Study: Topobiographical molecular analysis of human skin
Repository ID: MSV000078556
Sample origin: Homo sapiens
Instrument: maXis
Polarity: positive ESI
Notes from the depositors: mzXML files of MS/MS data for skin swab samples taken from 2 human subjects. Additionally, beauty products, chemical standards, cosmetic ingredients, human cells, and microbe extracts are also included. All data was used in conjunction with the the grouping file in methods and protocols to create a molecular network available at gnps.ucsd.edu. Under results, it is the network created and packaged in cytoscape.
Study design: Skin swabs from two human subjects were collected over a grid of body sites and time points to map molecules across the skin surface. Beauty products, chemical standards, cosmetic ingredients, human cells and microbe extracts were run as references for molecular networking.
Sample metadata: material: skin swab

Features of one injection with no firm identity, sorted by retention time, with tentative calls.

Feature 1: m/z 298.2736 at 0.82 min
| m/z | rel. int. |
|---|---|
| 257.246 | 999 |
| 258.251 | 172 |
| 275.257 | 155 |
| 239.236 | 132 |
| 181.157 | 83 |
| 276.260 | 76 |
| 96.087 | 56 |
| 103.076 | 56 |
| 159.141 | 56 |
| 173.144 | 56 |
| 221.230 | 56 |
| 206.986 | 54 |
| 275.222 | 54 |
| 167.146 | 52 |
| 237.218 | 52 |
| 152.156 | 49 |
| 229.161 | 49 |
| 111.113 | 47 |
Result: Ion formula probably C18H36NO2+. Estimated probability 0.87.
Assigned peaks: 103.076 = C5H11O2+ loss of C13H25N; 181.157 = C12H21O+ loss of C6H15NO; 237.218 = C16H29O+ loss of C2H7NO; 239.236 = C16H31O+ loss of C2H5NO; 257.246 = C16H33O2+ loss of C2H3N

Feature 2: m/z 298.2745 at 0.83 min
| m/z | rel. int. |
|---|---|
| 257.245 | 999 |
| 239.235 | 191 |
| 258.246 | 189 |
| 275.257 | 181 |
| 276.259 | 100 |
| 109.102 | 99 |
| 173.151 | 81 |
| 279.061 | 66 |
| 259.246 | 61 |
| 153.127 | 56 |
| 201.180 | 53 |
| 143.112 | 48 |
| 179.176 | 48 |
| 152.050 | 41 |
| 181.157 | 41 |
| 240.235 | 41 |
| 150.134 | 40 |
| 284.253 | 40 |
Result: Ion formula probably C18H36NO2+. This scan alone may not settle the call. Estimated probability 0.85.
Assigned peaks: 109.102 = C8H13+ loss of C10H23NO2; 153.127 = C10H17O+ loss of C8H19NO; 173.151 = C10H21O2+ loss of C8H15N; 181.157 = C12H21O+ loss of C6H15NO; 239.235 = C16H31O+ loss of C2H5NO; 257.245 = C16H33O2+ loss of C2H3N

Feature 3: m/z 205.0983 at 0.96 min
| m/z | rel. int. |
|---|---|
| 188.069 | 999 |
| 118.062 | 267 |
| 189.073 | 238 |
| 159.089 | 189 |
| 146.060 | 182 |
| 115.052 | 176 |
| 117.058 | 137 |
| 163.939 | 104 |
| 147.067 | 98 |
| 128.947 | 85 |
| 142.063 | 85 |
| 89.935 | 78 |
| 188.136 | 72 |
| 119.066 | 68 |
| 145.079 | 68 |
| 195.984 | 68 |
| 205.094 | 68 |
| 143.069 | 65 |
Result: C11H13N2O2+; most likely C11H12N2O2 as [M+H]+. No structure assigned. Class: Carboxylic acids and derivatives. Estimated probability 0.88.
Assigned peaks: 115.052 = C9H7+ loss of C2H6N2O2; 142.063 = C10H8N+ loss of CH5NO2; 146.060 = C9H8NO+ loss of C2H5NO; 159.089 = C10H11N2+ loss of CH2O2; 188.069 = C11H10NO2+ loss of NH3; 205.094 = C11H13N2O2+ (precursor)
Structure candidates for C11H12N2O2 [M+H]+, most likely first: Tryptophan, NC(Cc1c[nH]c2ccccc12)C(=O)O, p=0.16; other, p=0.84

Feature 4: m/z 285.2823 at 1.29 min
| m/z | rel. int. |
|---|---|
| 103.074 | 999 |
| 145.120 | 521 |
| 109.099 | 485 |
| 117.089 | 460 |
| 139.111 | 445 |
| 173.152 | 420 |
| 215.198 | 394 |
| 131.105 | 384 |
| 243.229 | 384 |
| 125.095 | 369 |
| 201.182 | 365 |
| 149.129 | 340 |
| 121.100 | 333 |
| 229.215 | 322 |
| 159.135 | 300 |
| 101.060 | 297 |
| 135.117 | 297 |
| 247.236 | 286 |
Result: Ion formula probably C18H37O2+. Estimated probability 0.60.
Assigned peaks: 101.060 = C5H9O2+ loss of C13H28; 103.074 = C5H11O2+ loss of C13H26; 109.099 = C8H13+ loss of C10H24O2; 117.089 = C6H13O2+ loss of C12H24; 121.100 = C9H13+ loss of C9H24O2; 125.095 = C8H13O+ loss of C10H24O; 131.105 = C7H15O2+ loss of C11H22; 135.117 = C10H15+ loss of C8H22O2; 139.111 = C9H15O+ loss of C9H22O; 145.120 = C8H17O2+ loss of C10H20; 173.152 = C10H21O2+ loss of C8H16; 201.182 = C12H25O2+ loss of C6H12; 215.198 = C13H27O2+ loss of C5H10; 229.215 = C14H29O2+ loss of C4H8; 243.229 = C15H31O2+ loss of C3H6

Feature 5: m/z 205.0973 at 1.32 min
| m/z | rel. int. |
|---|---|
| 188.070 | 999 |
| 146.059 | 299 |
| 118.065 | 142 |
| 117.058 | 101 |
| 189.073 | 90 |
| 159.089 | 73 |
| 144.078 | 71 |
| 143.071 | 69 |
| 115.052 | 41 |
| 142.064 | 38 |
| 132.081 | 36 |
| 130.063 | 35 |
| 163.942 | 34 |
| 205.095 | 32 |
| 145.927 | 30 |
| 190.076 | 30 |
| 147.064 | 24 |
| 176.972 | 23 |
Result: Likely Tryptophan, NC(Cc1c[nH]c2ccccc12)C(=O)O (C11H12N2O2, [M+H]+). Class: Indoles and derivatives. Estimated probability 0.81.
Assigned peaks: 115.052 = C9H7+ loss of C2H6N2O2; 118.065 = C8H8N+ (*c1c[nH]c2ccccc12); 146.059 = C9H8NO+ loss of C2H5NO; 159.089 = C10H11N2+ tryptophan immonium; 188.070 = C11H10NO2+ loss of NH3; 205.095 = C11H13N2O2+ (precursor)
Structure candidates for C11H12N2O2 [M+H]+, most likely first: Tryptophan, NC(Cc1c[nH]c2ccccc12)C(=O)O, p=0.81; other, p=0.19

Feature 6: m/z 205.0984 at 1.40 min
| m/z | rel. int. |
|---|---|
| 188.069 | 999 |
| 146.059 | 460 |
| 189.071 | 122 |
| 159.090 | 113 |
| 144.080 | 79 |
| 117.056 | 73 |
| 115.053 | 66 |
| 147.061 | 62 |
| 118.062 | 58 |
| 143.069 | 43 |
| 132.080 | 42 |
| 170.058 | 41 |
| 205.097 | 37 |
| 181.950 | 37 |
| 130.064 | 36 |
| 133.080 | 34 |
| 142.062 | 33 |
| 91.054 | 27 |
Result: Likely Tryptophan, NC(Cc1c[nH]c2ccccc12)C(=O)O (C11H12N2O2, [M+H]+). Estimated probability 0.82.
Assigned peaks: 115.053 = C9H7+ loss of C2H6N2O2; 132.080 = C9H10N+ (*Cc1c[nH]c2ccccc12); 144.080 = C10H10N+ loss of CH3NO2; 146.059 = C9H8NO+ loss of C2H5NO; 159.090 = C10H11N2+ tryptophan immonium; 170.058 = C11H8NO+ loss of H2O + NH3; 188.069 = C11H10NO2+ loss of NH3
Structure candidates for C11H12N2O2 [M+H]+, most likely first: Tryptophan, NC(Cc1c[nH]c2ccccc12)C(=O)O, p=0.82; other, p=0.18

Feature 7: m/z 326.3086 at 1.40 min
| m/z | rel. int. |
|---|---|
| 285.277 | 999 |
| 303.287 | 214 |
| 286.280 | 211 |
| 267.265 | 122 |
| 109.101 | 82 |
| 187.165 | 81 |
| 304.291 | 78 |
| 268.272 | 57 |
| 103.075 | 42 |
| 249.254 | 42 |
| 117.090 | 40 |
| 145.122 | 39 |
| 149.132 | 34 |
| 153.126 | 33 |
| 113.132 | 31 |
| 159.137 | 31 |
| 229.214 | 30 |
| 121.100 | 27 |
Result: Ion formula probably C20H40NO2+. Estimated probability 0.69.
Assigned peaks: 103.075 = C5H11O2+; 109.101 = C8H13+; 249.254 = C18H33+ loss of C2H7NO2; 267.265 = C18H35O+ loss of C2H5NO; 285.277 = C18H37O2+ loss of C2H3N

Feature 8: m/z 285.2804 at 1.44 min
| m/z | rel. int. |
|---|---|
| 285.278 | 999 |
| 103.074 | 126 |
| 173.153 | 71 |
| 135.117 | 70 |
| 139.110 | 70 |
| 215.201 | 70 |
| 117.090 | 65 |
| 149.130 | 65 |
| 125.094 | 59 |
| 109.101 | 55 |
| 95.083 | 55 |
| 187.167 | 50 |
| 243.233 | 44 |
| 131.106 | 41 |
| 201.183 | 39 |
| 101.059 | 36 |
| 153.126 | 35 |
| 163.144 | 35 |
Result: Tentatively Methyl heptadecanoate, CCCCCCCCCCCCCCCCC(=O)OC or a related isomer (C18H36O2, [M+H]+). Class: Fatty Acyls. Estimated probability 0.58.
Assigned peaks: 95.083 = C7H11+ loss of C11H26O2; 101.059 = C5H9O2+ loss of C13H28; 103.074 = C5H11O2+ loss of C13H26; 109.101 = C8H13+ loss of C10H24O2; 117.090 = C6H13O2+ loss of C12H24; 125.094 = C8H13O+ loss of C10H24O; 131.106 = C7H15O2+ loss of C11H22; 135.117 = C10H15+ loss of C8H22O2; 139.110 = C9H15O+ loss of C9H22O; 149.130 = C11H17+ loss of C7H20O2; 153.126 = C10H17O+ loss of C8H20O; 173.153 = C10H21O2+ loss of C8H16; 187.167 = C11H23O2+ loss of C7H14; 201.183 = C12H25O2+ loss of C6H12; 215.201 = C13H27O2+ loss of C5H10; 243.233 = C15H31O2+ loss of C3H6; 285.278 = C18H37O2+ (precursor)

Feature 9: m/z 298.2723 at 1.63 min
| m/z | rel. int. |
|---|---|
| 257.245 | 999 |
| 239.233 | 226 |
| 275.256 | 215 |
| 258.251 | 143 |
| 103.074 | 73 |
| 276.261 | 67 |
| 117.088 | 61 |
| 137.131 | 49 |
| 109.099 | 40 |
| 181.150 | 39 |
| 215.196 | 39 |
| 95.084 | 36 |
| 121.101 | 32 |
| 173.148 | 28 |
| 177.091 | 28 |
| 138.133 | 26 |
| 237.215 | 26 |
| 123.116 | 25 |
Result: Ion formula probably C18H36NO2+. This scan alone may not settle the call. Estimated probability 0.77.
Assigned peaks: 103.074 = C5H11O2+ loss of C13H25N; 109.099 = C8H13+ loss of C10H23NO2; 137.131 = C10H17+ loss of C8H19NO2; 239.233 = C16H31O+ loss of C2H5NO; 257.245 = C16H33O2+ loss of C2H3N

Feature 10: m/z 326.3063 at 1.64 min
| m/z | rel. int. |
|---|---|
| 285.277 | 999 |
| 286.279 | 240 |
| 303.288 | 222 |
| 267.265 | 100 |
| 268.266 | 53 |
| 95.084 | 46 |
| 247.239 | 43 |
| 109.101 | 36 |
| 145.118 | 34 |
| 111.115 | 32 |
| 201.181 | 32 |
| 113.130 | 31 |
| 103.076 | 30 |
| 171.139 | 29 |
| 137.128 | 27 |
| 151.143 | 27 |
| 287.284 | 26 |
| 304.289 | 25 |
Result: Ion formula probably C20H40NO2+. Estimated probability 0.69.
Assigned peaks: 95.084 = C7H11+; 247.239 = C18H31+ loss of C2H9NO2; 267.265 = C18H35O+ loss of C2H5NO; 285.277 = C18H37O2+ loss of C2H3N

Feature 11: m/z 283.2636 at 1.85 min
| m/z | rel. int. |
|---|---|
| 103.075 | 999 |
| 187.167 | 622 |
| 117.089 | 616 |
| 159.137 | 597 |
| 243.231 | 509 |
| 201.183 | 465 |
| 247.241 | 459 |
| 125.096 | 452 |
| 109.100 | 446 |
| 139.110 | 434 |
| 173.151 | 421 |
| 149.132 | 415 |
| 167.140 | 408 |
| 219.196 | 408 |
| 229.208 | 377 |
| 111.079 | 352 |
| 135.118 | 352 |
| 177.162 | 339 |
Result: C18H35O2+; most likely C18H34O2 as [M+H]+. No structure assigned. Estimated probability 0.84.
Assigned peaks: 103.075 = C5H11O2+ loss of C13H24; 109.100 = C8H13+ loss of C10H22O2; 111.079 = C7H11O+ loss of C11H24O; 117.089 = C6H13O2+ loss of C12H22; 125.096 = C8H13O+ loss of C10H22O; 135.118 = C10H15+ loss of C8H20O2; 139.110 = C9H15O+ loss of C9H20O; 149.132 = C11H17+ loss of C7H18O2; 159.137 = C9H19O2+ loss of C9H16; 167.140 = C11H19O+ loss of C7H16O; 173.151 = C10H21O2+ loss of C8H14; 187.167 = C11H23O2+ loss of C7H12; 201.183 = C12H25O2+ loss of C6H10; 243.231 = C15H31O2+ loss of C3H4; 247.241 = C18H31+ loss of 2 H2O
Structure candidates for C18H34O2 [M+H]+, most likely first: 17-methyl-oxacyclooctadecan-2-one, CC1CCCCCCCCCCCCCCC(=O)OC1, p=0.06; 18-methyl-oxacyclooctadecan-2-one, CC1CCCCCCCCCCCCCCCC(=O)O1, p=0.06; other, p=0.88

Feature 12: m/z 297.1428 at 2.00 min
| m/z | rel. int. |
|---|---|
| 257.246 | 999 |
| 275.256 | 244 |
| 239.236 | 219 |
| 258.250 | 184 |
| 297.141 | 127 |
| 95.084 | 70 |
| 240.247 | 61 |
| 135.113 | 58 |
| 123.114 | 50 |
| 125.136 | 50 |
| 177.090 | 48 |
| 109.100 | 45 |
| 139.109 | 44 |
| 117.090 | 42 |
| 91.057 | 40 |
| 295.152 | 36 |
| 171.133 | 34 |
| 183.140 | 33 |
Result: Ion formula probably C12H22N2NaO5+. This ion alone may not settle the call. Much of the strong signal is not assigned to this ion.

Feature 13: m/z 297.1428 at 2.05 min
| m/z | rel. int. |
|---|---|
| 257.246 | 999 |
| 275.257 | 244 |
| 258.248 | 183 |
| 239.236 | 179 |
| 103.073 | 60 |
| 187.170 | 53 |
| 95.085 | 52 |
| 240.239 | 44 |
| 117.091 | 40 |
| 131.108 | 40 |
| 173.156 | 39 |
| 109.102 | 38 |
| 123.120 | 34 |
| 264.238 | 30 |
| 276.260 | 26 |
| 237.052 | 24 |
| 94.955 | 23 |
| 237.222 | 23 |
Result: Ion formula probably C12H22N2NaO5+. This ion alone may not settle the call. Much of the strong signal is not assigned to this ion.

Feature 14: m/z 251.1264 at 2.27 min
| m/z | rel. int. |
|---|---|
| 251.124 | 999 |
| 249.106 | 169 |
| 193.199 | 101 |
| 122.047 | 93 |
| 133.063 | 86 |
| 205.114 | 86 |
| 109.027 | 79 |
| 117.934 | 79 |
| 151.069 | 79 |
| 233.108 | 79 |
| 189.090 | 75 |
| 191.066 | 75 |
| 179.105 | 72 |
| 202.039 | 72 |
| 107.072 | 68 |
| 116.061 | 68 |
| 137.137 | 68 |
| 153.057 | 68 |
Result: Ion formula probably C12H20NaO4+. This scan alone may not settle the call.

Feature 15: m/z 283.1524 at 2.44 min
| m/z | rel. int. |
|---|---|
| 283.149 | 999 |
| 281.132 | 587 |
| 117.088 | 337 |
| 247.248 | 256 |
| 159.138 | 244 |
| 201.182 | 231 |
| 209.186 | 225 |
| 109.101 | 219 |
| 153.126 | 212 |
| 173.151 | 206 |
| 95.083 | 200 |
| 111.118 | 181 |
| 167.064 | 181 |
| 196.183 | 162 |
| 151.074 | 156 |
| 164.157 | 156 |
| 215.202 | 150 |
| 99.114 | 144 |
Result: Ion formula probably C15H23O5+. This scan alone may not settle the call. Much of the strong signal is not assigned to this ion.

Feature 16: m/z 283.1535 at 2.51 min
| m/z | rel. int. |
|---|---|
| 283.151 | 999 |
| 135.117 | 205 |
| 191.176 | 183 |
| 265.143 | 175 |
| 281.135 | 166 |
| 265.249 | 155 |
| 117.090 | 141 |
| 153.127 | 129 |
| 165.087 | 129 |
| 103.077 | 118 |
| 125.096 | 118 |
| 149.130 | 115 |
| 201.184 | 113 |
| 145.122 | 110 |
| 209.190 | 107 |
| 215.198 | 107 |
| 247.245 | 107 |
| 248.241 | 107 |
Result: Ion formula probably C15H23O5+.

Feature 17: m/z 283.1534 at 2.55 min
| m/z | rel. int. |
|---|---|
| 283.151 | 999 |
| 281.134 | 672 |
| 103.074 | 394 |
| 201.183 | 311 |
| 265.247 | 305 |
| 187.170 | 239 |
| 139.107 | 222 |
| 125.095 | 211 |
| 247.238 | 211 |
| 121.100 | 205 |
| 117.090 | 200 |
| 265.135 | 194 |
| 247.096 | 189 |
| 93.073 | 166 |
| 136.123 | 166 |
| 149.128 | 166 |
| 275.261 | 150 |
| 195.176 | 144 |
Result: Ion formula probably C15H23O5+. This scan alone may not settle the call. Much of the strong signal is not assigned to this ion.

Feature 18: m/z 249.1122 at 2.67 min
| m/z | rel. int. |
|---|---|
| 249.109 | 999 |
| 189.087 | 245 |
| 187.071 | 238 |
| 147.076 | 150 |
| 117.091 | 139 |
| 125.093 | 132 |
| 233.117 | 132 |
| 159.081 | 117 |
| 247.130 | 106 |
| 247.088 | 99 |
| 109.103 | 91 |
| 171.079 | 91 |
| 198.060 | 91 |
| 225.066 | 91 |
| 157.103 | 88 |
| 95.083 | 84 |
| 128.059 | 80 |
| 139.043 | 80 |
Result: Ion formula probably C14H17O4+. This scan alone may not settle the call.

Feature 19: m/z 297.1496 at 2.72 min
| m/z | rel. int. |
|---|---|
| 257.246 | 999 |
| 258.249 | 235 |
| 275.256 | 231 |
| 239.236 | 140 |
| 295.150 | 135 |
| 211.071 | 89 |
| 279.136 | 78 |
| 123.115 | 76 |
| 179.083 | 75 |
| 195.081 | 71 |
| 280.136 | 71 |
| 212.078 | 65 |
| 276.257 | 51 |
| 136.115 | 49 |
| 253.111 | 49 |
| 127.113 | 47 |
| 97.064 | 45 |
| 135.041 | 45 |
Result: Ion formula probably C19H21O3+. This scan alone may not settle the call. Much of the strong signal is not assigned to this ion.

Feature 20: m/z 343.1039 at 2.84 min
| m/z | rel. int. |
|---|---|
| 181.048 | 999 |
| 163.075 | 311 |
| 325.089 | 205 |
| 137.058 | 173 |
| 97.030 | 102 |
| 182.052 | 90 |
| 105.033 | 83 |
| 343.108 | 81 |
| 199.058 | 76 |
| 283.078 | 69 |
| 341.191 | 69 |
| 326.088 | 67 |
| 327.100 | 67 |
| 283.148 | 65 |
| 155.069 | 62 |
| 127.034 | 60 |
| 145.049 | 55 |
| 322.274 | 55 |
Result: C15H19O9+; most likely C15H20O10 as [M+H-H2O]+. No structure assigned. This scan alone may not settle the call. Estimated probability 0.71.
Assigned peaks: 105.033 = C7H5O+; 137.058 = C8H9O2+; 145.049 = C6H9O4+ loss of C9H10O5; 155.069 = C8H11O3+ loss of C7H8O6; 163.075 = C10H11O2+ loss of C5H8O7; 181.048 = C9H9O4+ loss of C6H10O5; 199.058 = C9H11O5+ loss of C6H8O4; 283.078 = C13H15O7+ loss of C2H4O2; 325.089 = C15H17O8+ loss of H2O
Structure candidates for C15H20O10 [M+H-H2O]+, most likely first: COc1cc(C(=O)OCC2OC(O)C(O)C(O)C2O)cc(OC)c1O, p=0.24; Benzoic acid + 1O, 2MeO, O-Hex, COc1cc(C(=O)OC2OC(CO)C(O)C(O)C2O)cc(OC)c1O, p=0.07; COc1cc(C(=O)OC2C(O)OC(CO)C(O)C2O)cc(OC)c1O, p=0.04; COc1cc(C(=O)OC2C(O)C(O)OC(CO)C2O)cc(OC)c1O (in silico), p=0.03; other, p=0.62

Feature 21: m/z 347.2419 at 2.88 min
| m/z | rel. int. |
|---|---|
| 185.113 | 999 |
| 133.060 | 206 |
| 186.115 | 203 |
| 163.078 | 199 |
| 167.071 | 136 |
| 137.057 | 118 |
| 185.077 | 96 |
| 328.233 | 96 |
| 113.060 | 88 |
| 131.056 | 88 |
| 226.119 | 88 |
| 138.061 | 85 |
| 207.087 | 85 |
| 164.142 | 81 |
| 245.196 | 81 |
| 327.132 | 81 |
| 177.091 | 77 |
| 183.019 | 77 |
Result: Composition C16H36NaO6+; not identified further. This scan alone may not settle the call. Estimated probability 0.96.
Assigned peaks: 113.060 = C6H9O2+; 185.113 = C8H18NaO3+ loss of C8H18O3

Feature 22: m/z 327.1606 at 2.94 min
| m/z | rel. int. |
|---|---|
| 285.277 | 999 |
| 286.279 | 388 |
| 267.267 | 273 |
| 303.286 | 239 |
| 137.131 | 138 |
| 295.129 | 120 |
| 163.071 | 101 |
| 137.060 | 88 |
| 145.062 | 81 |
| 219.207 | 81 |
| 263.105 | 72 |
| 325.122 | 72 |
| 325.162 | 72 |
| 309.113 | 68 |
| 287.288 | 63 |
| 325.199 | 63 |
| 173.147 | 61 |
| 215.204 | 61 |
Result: Composition C20H23O4+; not identified further. This scan alone may not settle the call. Much of the strong signal is not assigned to this ion.

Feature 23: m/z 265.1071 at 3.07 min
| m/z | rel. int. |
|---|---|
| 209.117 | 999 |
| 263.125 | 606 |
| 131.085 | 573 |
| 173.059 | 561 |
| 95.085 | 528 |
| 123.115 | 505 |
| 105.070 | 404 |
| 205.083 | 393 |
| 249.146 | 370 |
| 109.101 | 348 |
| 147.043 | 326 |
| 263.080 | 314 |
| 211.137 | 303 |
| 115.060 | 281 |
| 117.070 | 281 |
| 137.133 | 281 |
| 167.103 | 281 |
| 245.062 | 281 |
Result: Ion formula probably C14H17O5+.

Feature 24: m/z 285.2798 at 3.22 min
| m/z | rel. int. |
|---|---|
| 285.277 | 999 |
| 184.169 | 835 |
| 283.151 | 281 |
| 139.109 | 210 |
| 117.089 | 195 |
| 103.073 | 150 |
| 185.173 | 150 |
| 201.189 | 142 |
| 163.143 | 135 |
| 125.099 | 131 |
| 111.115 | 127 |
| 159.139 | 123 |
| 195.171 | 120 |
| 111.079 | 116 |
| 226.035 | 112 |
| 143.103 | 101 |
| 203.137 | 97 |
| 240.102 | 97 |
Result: Ion formula probably C18H37O2+. This scan alone may not settle the call. Much of the strong signal is not assigned to this ion.

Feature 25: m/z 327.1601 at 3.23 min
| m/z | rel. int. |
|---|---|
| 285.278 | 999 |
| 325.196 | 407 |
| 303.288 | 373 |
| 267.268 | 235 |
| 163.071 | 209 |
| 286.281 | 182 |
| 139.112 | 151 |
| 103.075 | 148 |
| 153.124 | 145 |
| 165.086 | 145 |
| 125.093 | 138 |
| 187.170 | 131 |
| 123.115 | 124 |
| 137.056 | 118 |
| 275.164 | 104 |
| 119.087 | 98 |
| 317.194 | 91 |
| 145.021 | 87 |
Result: Ion formula probably C20H23O4+. This scan alone may not settle the call. Much of the strong signal is not assigned to this ion.
